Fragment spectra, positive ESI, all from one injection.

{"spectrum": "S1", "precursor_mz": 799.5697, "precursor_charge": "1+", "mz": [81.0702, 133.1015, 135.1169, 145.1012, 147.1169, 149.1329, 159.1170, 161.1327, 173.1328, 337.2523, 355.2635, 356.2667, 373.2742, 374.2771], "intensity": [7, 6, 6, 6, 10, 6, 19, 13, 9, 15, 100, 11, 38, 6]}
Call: Best ion formula, uncertain: C48H79O9+. This ion alone may not settle the call. Retention 272 s.
Peak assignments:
- 81.0702: C6H9+
- 133.1015: C10H13+
- 135.1169: C10H15+
- 145.1012: C11H13+
- 147.1169: C11H15+
- 149.1329: C11H17+
- 159.1170: C12H15+
- 161.1327: C12H17+
- 173.1328: C13H17+
- 337.2523: C24H33O+
- 355.2635: C24H35O2+
- 373.2742: C24H37O3+

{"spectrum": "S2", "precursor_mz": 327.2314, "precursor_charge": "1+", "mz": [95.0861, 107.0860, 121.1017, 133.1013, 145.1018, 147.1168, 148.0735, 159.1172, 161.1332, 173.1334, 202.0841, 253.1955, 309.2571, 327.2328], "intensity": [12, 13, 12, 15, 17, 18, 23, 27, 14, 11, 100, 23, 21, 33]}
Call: Composition C22H31O2+; not identified further. Retention 280 s.
Peak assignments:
- 95.0861: C7H11+
- 107.0860: C8H11+
- 121.1017: C9H13+
- 133.1013: C10H13+
- 145.1018: C11H13+
- 147.1168: C11H15+
- 159.1172: C12H15+
- 161.1332: C12H17+
- 173.1334: C13H17+
- 253.1955: C19H25+ (C3H6O2 lost)
- 327.2328: C22H31O2+ precursor

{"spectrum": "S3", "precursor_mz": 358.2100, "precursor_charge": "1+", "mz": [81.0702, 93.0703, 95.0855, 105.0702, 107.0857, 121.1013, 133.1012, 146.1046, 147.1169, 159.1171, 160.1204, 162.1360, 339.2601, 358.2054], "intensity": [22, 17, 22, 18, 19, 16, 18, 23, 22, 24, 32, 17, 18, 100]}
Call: Small ions: 159.1171 C12H15+, 147.1169 C11H15+, 133.1012 C10H13+, 121.1013 C9H13+, 107.0857 C8H11+, 105.0702 C8H9+, 95.0855 C7H11+, 93.0703 C7H9+, 81.0702 C6H9+. Retention 281 s.

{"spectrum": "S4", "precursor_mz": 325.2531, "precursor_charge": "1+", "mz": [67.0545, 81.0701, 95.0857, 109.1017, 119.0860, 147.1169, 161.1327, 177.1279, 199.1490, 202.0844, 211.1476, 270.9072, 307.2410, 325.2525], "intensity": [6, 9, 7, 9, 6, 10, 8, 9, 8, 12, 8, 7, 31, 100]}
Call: Best ion formula, uncertain: C23H33O+. This scan alone may not settle the call. Retention 282 s.
Peak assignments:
- 67.0545: C5H7+
- 81.0701: C6H9+
- 95.0857: C7H11+
- 109.1017: C8H13+
- 119.0860: C9H11+
- 147.1169: C11H15+
- 161.1327: C12H17+
- 177.1279: C12H17O+
- 199.1490: C15H19+
- 211.1476: C16H19+
- 307.2410: C23H31+ (H2O lost)
- 325.2525: C23H33O+ precursor
Possible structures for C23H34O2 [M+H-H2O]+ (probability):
- CC12CCC(O)CC1=CCC1C2CCC2(C)C1CC1CCCC(=O)C12 (0.30)
- C=CC(C)C1C(=O)CC2C3CC=C4CC(O)CCC4(C)C3CCC21C (0.12)
- CC(C=O)=CC1CCC2C3CC=C4CC(O)CCC4(C)C3CCC12C (0.06)
- C=CCC1(O)CCC2(C)C(=CCCC3C4CCC(=O)C4(C)CCC32)C1 (0.03)
- C=C1CCC2(CCC3C4CCC5CC(=O)CCC5(C)C4CCC32C)O1 (0.03)
- other (0.46)

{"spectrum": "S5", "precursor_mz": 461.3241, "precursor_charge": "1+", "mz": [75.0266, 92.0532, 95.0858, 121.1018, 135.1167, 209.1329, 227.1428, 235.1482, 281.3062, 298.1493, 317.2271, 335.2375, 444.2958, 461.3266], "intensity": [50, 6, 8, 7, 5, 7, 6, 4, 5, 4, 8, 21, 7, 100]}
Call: Small ions: 135.1167 C10H15+, 121.1018 C9H13+, 95.0858 C7H11+. Retention 287 s.

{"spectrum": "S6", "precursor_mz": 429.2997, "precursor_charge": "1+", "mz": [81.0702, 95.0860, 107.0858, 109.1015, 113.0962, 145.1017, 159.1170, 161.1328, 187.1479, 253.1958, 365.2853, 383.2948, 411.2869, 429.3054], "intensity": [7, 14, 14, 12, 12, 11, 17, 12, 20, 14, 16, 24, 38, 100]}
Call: Losses from the precursor: CH2O2 to 383.2948, CH2O2 + H2O to 365.2853. Small ions: 161.1328 C12H17+, 159.1170 C12H15+, 145.1017 C11H13+, 113.0962 C7H13O+, 109.1015 C8H13+, 107.0858 C8H11+, 95.0860 C7H11+, 81.0702 C6H9+. Retention 300 s.

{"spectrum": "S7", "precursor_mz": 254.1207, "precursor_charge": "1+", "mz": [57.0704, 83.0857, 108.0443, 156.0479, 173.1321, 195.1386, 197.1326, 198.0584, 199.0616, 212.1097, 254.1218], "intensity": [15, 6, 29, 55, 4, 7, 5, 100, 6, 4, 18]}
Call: Best ion formula, uncertain: C13H20NO2S+. Retention 301 s.
Peak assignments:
- 57.0704: C4H9+
- 83.0857: C6H11+
- 108.0443: C6H6NO+
- 156.0479: C7H10NOS+ (C6H10O lost)
- 173.1321: C13H17+ (H3NO2S lost)
- 195.1386: C12H19O2+ (CHNS lost)
- 198.0584: C9H12NO2S+ (C4H8 lost)
- 212.1097: C11H18NOS+ (C2H2O lost)
- 254.1218: C13H20NO2S+ precursor

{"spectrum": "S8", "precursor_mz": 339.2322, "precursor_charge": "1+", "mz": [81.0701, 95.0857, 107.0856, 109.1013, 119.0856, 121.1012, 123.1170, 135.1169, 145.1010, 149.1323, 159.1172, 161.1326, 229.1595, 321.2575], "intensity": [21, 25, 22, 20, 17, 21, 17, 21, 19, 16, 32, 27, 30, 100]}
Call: Small ions: 161.1326 C12H17+, 159.1172 C12H15+, 149.1323 C11H17+, 145.1010 C11H13+, 135.1169 C10H15+, 123.1170 C9H15+, 121.1012 C9H13+, 119.0856 C9H11+, 109.1013 C8H13+, 107.0856 C8H11+, 95.0857 C7H11+, 81.0701 C6H9+. Retention 304 s.

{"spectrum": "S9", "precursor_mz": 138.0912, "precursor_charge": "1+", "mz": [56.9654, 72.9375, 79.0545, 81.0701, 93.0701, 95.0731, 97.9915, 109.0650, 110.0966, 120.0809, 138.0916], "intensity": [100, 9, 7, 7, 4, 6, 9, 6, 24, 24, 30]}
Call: Composition C8H12NO+; not identified further. Retention 311 s.

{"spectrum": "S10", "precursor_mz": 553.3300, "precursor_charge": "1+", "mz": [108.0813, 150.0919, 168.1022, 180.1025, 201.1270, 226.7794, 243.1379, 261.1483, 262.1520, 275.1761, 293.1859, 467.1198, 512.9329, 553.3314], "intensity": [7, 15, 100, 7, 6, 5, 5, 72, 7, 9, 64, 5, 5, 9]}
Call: Small ions: 150.0919 C9H12NO+, 108.0813 C7H10N+. Candidate ion formulas, none certain: C29H49N2O6S+ (score 0.13, explains 81%). Retention 311 s.

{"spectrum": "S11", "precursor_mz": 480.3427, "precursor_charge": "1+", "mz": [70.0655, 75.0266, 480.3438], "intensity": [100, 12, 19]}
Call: Small ions: 70.0655 C4H8N+. Possible markers: 70.0655 (proline immonium). Candidate ion formulas, none certain: C26H46N3O5+ (score 0.34, explains 64%). Retention 312 s.

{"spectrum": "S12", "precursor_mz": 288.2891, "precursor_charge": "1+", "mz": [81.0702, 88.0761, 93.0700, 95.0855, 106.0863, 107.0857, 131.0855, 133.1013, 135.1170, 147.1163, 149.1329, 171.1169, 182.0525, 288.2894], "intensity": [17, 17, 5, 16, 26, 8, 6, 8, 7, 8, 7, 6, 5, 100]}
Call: Best ion formula, uncertain: C17H38NO2+. Retention 313 s.
Peak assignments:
- 81.0702: C6H9+
- 88.0761: C4H10NO+
- 93.0700: C7H9+
- 95.0855: C7H11+
- 106.0863: C4H12NO2+
- 107.0857: C8H11+
- 135.1170: C10H15+
- 149.1329: C11H17+
- 288.2894: C17H38NO2+ precursor
Possible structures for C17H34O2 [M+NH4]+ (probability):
- Methyl hexadecanoate, CCCCCCCCCCCCCCCC(=O)OC (0.30)
- FA 17:0, CCCCCCCCCCCCCCCCC(=O)O (0.13)
- other (0.57)

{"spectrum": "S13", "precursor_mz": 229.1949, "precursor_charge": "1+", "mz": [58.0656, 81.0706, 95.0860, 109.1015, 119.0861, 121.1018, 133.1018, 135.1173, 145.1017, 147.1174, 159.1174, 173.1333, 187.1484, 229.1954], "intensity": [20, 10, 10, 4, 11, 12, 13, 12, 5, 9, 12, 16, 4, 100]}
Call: Composition C17H25+; not identified further. Retention 320 s.
Peak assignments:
- 81.0706: C6H9+
- 95.0860: C7H11+
- 109.1015: C8H13+
- 119.0861: C9H11+
- 121.1018: C9H13+
- 133.1018: C10H13+ (C7H12 lost)
- 135.1173: C10H15+ (C7H10 lost)
- 145.1017: C11H13+ (C6H12 lost)
- 147.1174: C11H15+ (C6H10 lost)
- 159.1174: C12H15+ (C5H10 lost)
- 173.1333: C13H17+ (C4H8 lost)
- 187.1484: C14H19+ (C3H6 lost)
- 229.1954: C17H25+ precursor

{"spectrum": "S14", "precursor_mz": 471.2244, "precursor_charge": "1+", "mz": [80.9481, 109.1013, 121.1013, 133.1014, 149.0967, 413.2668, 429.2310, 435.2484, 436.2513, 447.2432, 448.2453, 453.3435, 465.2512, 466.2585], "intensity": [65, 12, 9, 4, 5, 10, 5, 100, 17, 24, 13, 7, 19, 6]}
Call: Losses from the precursor: HCl to 435.2484. Small ions: 121.1013 C9H13+, 109.1013 C8H13+. Retention 326 s.

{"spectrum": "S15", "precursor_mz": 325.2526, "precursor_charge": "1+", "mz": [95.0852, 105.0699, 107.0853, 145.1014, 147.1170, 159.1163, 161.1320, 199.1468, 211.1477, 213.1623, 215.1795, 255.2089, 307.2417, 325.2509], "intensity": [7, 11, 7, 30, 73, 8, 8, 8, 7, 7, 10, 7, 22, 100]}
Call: Losses from the precursor: H2O to 307.2417. Candidate ion formulas, none certain: C23H33O+ (score 0.97, explains 77%). Assuming C23H33O+: fragment formulas: 307.2417 C23H31+, 215.1795 C16H23+, 211.1477 C16H19+, 161.1320 C12H17+, 159.1163 C12H15+, 147.1170 C11H15+, 145.1014 C11H13+, 107.0853 C8H11+, 105.0699 C8H9+, 95.0852 C7H11+. Retention 331 s.

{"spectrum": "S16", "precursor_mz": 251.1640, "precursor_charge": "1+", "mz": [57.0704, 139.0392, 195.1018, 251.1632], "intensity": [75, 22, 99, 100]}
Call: Likely 3,5-Di-Tert-Butyl-4-Hydroxybenzoic Acid, CC(C)(C)c1cc(C(=O)O)cc(C(C)(C)C)c1O (C15H22O3, [M+H]+). Class: Benzene and substituted derivatives. Retention 338 s.
Peak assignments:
- 57.0704: C4H9+ (*C(C)(C)C)
- 139.0392: C7H7O3+
- 195.1018: C11H15O3+ (*c1cc(C(=O)O)cc(C(C)(C)C)c1O)
- 251.1632: C15H23O3+ precursor
Possible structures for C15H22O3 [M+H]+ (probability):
- 3,5-Di-Tert-Butyl-4-Hydroxybenzoic Acid, CC(C)(C)c1cc(C(=O)O)cc(C(C)(C)C)c1O (0.71)
- other (0.29)

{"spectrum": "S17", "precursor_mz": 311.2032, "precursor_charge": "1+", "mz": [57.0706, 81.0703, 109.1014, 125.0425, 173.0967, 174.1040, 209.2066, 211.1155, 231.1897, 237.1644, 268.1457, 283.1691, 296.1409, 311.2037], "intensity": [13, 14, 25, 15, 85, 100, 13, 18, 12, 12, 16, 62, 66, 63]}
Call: Best ion formula, uncertain: C21H27O2+. Retention 342 s.
Peak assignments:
- 57.0706: C4H9+
- 81.0703: C6H9+
- 109.1014: C8H13+
- 173.0967: C12H13O+
- 174.1040: C12H14O+•
- 237.1644: C18H21+ (C3H6O2 lost)
- 268.1457: C18H20O2+•
- 283.1691: C19H23O2+ (C2H4 lost)
- 311.2037: C21H27O2+ precursor

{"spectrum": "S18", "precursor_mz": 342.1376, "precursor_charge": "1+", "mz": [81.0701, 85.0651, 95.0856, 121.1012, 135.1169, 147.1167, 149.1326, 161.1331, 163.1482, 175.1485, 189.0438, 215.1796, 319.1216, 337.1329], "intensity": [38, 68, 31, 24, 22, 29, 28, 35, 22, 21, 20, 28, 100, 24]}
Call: Small ions: 163.1482 C12H19+, 161.1331 C12H17+, 149.1326 C11H17+, 147.1167 C11H15+, 135.1169 C10H15+, 121.1012 C9H13+, 95.0856 C7H11+, 85.0651 C5H9O+, 81.0701 C6H9+. Retention 352 s.

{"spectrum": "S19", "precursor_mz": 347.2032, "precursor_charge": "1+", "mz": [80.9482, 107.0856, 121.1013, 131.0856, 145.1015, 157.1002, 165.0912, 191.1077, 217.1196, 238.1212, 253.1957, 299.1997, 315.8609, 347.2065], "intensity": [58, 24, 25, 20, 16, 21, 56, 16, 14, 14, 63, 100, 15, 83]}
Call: Losses from the precursor: CH4S to 299.1997. Small ions: 145.1015 C11H13+, 131.0856 C10H11+, 121.1013 C9H13+, 107.0856 C8H11+. Retention 355 s.

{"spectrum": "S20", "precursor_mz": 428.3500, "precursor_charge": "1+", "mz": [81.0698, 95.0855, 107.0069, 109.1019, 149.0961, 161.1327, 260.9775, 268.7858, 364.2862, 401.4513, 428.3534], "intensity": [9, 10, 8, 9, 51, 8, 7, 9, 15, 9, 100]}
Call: Best ion formula, uncertain: C28H46NO2+. This scan alone may not settle the call. Retention 389 s.
Peak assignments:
- 81.0698: C6H9+
- 95.0855: C7H11+
- 109.1019: C8H13+
- 149.0961: C10H13O+
- 161.1327: C12H17+
- 428.3534: C28H46NO2+ precursor

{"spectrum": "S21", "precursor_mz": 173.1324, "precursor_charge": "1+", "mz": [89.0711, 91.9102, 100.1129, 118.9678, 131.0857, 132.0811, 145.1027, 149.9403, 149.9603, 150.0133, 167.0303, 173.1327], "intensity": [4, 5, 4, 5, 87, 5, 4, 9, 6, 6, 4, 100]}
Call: Composition C13H17+; not identified further. This scan alone may not settle the call. Retention 421 s.
Peak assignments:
- 131.0857: C10H11+ (C3H6 lost)
- 173.1327: C13H17+ precursor

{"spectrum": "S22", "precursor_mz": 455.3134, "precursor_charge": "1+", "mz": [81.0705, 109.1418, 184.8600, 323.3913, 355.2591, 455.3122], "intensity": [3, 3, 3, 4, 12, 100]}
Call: Best ion formula, uncertain: C27H44NaO4+. This scan alone may not settle the call. Retention 436 s.

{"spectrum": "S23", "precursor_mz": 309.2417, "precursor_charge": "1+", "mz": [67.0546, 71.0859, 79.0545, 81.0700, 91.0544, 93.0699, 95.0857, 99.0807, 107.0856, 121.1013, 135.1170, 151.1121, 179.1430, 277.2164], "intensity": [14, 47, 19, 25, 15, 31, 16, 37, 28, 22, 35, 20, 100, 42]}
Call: A weak lead: FA 18:3;O methyl ester, C19H32O3, [M+H]+. Retention 450 s.
Peak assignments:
- 67.0546: C5H7+
- 71.0859: C5H11+
- 79.0545: C6H7+
- 81.0700: C6H9+
- 91.0544: C7H7+
- 93.0699: C7H9+
- 95.0857: C7H11+
- 99.0807: C6H11O+
- 107.0856: C8H11+
- 121.1013: C9H13+
- 135.1170: C10H15+
- 151.1121: C10H15O+
- 179.1430: C12H19O+
- 277.2164: C18H29O2+ (CH4O lost)

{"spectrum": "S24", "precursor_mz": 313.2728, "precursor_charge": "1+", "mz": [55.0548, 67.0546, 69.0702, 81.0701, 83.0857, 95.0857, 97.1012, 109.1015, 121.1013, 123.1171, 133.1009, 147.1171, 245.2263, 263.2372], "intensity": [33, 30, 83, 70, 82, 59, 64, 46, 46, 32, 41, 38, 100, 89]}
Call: Probably FA 18:1;O methyl ester, C19H36O3, as [M+H]+. Retention 452 s.
Peak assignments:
- 55.0548: C4H7+
- 67.0546: C5H7+
- 69.0702: C5H9+
- 81.0701: C6H9+
- 83.0857: C6H11+
- 95.0857: C7H11+
- 97.1012: C7H13+
- 109.1015: C8H13+
- 121.1013: C9H13+
- 123.1171: C9H15+
- 133.1009: C10H13+
- 147.1171: C11H15+
- 245.2263: C18H29+ (CH8O3 lost)
- 263.2372: C18H31O+ (CH6O2 lost)

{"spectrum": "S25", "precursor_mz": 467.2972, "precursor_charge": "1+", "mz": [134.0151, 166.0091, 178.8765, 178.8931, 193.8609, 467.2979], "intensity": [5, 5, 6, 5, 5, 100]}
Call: Best ion formula, uncertain: C24H44NaO7+. This scan alone may not settle the call. Retention 488 s.

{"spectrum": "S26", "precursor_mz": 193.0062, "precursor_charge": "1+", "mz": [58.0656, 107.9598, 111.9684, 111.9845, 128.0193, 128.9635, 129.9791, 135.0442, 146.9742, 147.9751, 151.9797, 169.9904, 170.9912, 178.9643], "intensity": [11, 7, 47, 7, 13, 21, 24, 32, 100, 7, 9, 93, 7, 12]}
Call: Likely inorganic or metal-containing ion. Retention 722 s.

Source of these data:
Organism or sample type: Rattus norvegicus
Acquired on: Q Exactive
Preparation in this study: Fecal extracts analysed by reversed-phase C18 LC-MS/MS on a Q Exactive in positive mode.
Sample: setting: normal light-dark cycle; treatment: prebiotic diet; material: feces
Dataset: ONR Primary - Rat - fecal
Keywords: ONR, Stool, metabolomics, sleep, GNPS
